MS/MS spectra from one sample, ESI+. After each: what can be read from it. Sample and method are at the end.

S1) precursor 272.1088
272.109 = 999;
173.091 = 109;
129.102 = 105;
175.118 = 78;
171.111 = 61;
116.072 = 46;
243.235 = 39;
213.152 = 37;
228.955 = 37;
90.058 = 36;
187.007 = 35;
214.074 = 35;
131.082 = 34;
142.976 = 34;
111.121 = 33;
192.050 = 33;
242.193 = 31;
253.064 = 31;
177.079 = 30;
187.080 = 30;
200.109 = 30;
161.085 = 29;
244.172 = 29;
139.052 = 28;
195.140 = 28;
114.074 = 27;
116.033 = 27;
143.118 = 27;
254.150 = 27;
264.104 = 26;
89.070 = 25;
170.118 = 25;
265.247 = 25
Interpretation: Best ion formula, uncertain: C10H19NNaO6+. This ion alone may not settle the call. RT = 1.6 min

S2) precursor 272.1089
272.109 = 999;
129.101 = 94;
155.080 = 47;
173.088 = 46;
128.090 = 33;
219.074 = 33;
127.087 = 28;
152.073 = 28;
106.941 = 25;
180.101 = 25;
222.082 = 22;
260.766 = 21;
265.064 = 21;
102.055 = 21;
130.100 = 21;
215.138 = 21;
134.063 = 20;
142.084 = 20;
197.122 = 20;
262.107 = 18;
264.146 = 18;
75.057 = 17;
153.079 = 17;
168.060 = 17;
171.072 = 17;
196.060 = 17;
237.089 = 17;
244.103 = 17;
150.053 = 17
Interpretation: Composition C10H19NNaO6+; not identified further. This ion alone may not settle the call. RT = 1.6 min

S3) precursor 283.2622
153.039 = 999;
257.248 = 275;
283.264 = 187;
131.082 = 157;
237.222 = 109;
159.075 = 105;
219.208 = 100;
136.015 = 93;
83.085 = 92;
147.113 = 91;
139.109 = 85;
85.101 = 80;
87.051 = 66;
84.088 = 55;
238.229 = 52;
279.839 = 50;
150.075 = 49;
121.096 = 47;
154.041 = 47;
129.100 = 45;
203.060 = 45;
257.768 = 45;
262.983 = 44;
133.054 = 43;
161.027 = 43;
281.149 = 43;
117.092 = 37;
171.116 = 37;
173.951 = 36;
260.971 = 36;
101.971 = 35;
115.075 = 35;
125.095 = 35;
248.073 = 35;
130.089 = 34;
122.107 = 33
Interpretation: Small ions: 85.101 C6H13+, 83.085 C6H11+. RT = 1.6 min

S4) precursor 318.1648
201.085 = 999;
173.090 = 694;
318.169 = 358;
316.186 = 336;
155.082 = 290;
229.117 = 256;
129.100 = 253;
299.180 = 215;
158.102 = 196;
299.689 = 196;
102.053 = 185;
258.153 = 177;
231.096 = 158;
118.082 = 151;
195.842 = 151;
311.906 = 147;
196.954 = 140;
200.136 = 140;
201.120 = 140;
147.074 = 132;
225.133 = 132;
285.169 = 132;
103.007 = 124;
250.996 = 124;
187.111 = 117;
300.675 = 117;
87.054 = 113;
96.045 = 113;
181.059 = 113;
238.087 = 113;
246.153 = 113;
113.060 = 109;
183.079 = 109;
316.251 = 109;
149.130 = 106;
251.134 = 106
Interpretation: Best ion formula, uncertain: C13H24N3O6+. RT = 1.6 min

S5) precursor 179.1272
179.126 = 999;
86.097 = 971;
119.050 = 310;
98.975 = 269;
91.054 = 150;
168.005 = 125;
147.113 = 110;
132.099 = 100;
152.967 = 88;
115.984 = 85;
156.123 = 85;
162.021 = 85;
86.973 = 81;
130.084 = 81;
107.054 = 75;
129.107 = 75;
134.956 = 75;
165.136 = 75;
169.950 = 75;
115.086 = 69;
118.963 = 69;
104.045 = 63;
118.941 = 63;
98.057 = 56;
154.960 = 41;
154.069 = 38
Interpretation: Small ions: 86.097 C5H12N+. RT = 1.6 min

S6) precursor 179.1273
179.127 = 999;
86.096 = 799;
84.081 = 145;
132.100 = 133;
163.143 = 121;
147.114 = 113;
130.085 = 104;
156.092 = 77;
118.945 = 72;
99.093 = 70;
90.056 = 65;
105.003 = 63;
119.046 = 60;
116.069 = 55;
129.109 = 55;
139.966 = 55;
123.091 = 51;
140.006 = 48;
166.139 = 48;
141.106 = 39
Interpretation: Small ions: 123.091 C7H11N2+, 86.096 C5H12N+, 84.081 C5H10N+. RT = 1.6 min

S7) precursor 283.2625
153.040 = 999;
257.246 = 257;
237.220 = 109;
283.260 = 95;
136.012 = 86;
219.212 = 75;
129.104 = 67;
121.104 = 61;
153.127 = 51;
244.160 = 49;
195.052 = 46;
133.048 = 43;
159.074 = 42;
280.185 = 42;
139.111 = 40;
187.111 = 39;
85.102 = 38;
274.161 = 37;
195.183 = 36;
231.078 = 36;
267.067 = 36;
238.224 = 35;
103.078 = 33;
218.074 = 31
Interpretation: Best ion formula, uncertain: C18H35O2+. Some main peaks are unassigned, so the spectrum may be mixed. RT = 1.6 min

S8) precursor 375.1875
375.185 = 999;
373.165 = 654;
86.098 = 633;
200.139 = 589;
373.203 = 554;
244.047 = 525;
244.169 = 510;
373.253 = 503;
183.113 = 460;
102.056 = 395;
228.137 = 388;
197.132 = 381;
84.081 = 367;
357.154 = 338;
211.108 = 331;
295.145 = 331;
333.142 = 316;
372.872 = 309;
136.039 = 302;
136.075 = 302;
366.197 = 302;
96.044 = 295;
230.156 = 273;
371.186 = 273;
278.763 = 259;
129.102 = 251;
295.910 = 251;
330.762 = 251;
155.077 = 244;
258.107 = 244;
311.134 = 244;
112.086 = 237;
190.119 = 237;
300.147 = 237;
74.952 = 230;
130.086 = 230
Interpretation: Best ion formula, uncertain: C15H27N4O7+. A better scan would help confirm this. RT = 1.6 min

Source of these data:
Organism: Mus musculus
Acquired on: maXis
Preparation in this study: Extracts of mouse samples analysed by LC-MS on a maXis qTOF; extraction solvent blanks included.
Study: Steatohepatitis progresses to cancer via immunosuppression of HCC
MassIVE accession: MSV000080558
